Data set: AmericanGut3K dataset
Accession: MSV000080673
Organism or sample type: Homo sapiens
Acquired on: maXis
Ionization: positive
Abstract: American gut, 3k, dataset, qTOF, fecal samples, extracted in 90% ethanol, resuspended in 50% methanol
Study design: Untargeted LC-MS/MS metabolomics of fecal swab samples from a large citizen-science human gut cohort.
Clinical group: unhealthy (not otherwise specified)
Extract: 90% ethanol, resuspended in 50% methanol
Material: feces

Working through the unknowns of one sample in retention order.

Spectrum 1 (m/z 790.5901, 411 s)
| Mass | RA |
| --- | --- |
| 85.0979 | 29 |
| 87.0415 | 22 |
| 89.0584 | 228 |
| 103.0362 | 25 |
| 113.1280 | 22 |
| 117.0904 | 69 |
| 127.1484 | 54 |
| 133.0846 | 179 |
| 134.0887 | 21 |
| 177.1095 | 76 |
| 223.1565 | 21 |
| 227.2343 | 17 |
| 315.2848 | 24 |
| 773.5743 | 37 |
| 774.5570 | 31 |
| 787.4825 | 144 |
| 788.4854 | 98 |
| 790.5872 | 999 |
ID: Likely formula C39H80O14 ([M+NH4]+, ion C39H84NO14+). This scan alone may not settle the call.
Structure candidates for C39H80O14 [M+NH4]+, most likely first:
  CCCCCCCCCCCCCOCCOCCOCCOCCOCCOCCOCCOCCOCCOCCOCCOCCOCCO (0.30)
  CC(C)CCCCCCCCCCOCCOCCOCCOCCOCCOCCOCCOCCOCCOCCOCCOCCOCCO (0.05)
  none of these (0.65)
Fragment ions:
  790.5872 precursor
  774.5570 C38H80NO14+
  315.2848 C19H39O3+
  227.2343 C15H31O+
  177.1095 C8H17O4+
  133.0846 C6H13O3+
  127.1484 C9H19+
  117.0904 C6H13O2+
  89.0584 C4H9O2+

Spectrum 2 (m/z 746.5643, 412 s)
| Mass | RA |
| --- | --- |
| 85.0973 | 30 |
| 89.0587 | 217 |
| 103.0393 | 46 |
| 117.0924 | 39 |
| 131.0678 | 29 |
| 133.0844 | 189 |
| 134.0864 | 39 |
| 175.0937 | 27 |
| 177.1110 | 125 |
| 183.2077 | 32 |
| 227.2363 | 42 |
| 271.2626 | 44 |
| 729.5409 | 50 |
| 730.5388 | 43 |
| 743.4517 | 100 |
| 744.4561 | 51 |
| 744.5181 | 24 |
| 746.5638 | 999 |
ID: Ion formula probably C37H80NO13+.
Structure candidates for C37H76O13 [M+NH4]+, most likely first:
  CCCCCCCCCCCCCOCCOCCOCCOCCOCCOCCOCCOCCOCCOCCOCCOCCO (0.21)
  CC(C)CCCCCCCCCCOCCOCCOCCOCCOCCOCCOCCOCCOCCOCCOCCOCCO (0.03)
  none of these (0.76)
Fragment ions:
  746.5638 precursor
  271.2626 C17H35O2+
  227.2363 C15H31O+
  183.2077 C13H27+
  177.1110 C8H17O4+
  175.0937 C8H15O4+
  133.0844 C6H13O3+
  131.0678 C6H11O3+
  103.0393 C4H7O3+
  89.0587 C4H9O2+

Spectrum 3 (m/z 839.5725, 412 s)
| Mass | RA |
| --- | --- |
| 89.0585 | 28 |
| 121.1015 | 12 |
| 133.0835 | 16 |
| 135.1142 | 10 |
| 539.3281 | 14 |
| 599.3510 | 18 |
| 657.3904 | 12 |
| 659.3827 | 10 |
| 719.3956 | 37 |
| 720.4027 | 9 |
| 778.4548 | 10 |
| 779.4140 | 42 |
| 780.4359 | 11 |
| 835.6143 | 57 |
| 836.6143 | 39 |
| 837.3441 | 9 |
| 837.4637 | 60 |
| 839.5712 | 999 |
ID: Ion formula probably C41H84NaO15+. Another ion of the same compound would help confirm this.

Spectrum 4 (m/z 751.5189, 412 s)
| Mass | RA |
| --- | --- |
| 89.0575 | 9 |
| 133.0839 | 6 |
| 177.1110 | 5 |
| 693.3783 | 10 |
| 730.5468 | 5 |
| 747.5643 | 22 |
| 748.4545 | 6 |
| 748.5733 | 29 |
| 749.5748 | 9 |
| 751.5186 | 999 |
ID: Ion formula C37H76NaO13+; adduct and structure open. Another ion of the same compound would help confirm this.

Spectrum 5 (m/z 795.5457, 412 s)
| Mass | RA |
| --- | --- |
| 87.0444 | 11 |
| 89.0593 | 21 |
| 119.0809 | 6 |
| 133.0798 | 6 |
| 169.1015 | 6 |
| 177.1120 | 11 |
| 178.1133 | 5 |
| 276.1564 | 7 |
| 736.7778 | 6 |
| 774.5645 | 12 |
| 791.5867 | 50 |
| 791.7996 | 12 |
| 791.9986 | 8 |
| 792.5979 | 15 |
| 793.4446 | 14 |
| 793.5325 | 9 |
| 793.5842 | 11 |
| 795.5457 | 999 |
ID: Ion formula probably C39H80NaO14+. Another ion of the same compound would help confirm this.

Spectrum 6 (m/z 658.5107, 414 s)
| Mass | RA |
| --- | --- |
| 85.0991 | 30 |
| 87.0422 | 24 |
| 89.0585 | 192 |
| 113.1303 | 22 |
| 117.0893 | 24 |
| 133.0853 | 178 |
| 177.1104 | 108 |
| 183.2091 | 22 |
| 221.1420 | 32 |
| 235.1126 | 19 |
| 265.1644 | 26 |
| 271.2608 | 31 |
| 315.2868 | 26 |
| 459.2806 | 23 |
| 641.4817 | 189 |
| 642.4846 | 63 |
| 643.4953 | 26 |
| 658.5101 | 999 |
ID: [M+NH4]+ of C33H68O11; a weak lead is C13-Alcohol-10-ethoxylate, CCCCCCCCCCCCCOCCOCCOCCOCCOCCOCCOCCOCCOCCOCCO or something close to it. Class: Organooxygen compounds.
Structure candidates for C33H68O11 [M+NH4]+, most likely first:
  C13-Alcohol-10-ethoxylate, CCCCCCCCCCCCCOCCOCCOCCOCCOCCOCCOCCOCCOCCOCCO (0.40)
  CC(C)CCCCCCCCCCOCCOCCOCCOCCOCCOCCOCCOCCOCCOCCO (0.07)
  none of these (0.53)
Fragment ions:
  658.5101 precursor
  641.4817 C33H69O11+
  459.2806 C20H43O11+
  315.2868 C19H39O3+
  271.2608 C17H35O2+
  183.2091 C13H27+
  177.1104 C8H17O4+
  133.0853 C6H13O3+
  117.0893 C6H13O2+
  113.1303 C8H17+
  89.0585 C4H9O2+
  87.0422 C4H7O2+
  85.0991 C6H13+

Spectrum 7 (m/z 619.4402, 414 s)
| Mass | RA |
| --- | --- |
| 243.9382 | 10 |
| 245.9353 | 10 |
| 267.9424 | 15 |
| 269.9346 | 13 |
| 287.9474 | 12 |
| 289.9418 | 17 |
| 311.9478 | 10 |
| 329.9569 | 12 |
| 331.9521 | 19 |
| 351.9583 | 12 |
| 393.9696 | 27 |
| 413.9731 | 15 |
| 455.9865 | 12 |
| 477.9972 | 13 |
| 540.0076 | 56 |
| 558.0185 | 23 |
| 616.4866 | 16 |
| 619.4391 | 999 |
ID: Ion formula probably C31H64NaO10+. Another ion of the same compound would help confirm this.

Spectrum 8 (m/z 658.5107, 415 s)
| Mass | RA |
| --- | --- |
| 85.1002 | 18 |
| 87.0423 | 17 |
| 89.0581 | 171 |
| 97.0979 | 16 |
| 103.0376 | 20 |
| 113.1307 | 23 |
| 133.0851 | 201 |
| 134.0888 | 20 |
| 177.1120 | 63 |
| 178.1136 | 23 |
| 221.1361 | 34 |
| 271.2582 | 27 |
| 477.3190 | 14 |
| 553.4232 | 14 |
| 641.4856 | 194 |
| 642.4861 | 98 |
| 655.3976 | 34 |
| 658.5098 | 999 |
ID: [M+NH4]+ of C33H68O11; a weak lead is C13-Alcohol-10-ethoxylate, CCCCCCCCCCCCCOCCOCCOCCOCCOCCOCCOCCOCCOCCOCCO or something close to it. Class: Organooxygen compounds.
Structure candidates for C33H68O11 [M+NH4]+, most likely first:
  C13-Alcohol-10-ethoxylate, CCCCCCCCCCCCCOCCOCCOCCOCCOCCOCCOCCOCCOCCOCCO (0.40)
  CC(C)CCCCCCCCCCOCCOCCOCCOCCOCCOCCOCCOCCOCCOCCO (0.07)
  none of these (0.53)
Fragment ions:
  658.5098 precursor
  553.4232 C29H61O9+
  271.2582 C17H35O2+
  221.1361 C10H21O5+
  177.1120 C8H17O4+
  133.0851 C6H13O3+
  113.1307 C8H17+
  103.0376 C4H7O3+
  89.0581 C4H9O2+
  87.0423 C4H7O2+
  85.1002 C6H13+
